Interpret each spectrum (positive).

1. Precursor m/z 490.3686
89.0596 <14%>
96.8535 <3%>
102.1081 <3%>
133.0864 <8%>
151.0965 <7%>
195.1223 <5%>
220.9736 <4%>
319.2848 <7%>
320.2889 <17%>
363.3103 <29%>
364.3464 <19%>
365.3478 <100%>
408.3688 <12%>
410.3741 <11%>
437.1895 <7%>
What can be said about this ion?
Low-mass fragments fit 89.0596 C4H9O2+. RT 5.2 min.

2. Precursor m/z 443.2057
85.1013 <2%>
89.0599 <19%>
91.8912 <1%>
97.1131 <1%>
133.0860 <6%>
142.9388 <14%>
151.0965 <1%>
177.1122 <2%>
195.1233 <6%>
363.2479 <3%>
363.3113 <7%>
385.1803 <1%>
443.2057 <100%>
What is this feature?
Neutral losses: SO3 to 363.2479. Low-mass fragments fit 89.0599 C4H9O2+, 85.1013 C6H13+. RT 5.3 min.

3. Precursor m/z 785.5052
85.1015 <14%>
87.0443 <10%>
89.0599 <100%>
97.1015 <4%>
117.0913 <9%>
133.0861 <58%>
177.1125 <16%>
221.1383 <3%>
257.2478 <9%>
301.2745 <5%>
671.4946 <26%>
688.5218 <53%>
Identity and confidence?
Best ion formula, uncertain: C34H77N2O15S+. This ion alone may not settle the call. RT 5.7 min.
Peak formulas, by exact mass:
  85.1015: C6H13+
  87.0443: C4H7O2+
  89.0599: C4H9O2+
  97.1015: C7H13+
  117.0913: C6H13O2+
  177.1125: C8H17O4+
  257.2478: C16H33O2+
  301.2745: C18H37O3+

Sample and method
Acquired on: Q Exactive
Study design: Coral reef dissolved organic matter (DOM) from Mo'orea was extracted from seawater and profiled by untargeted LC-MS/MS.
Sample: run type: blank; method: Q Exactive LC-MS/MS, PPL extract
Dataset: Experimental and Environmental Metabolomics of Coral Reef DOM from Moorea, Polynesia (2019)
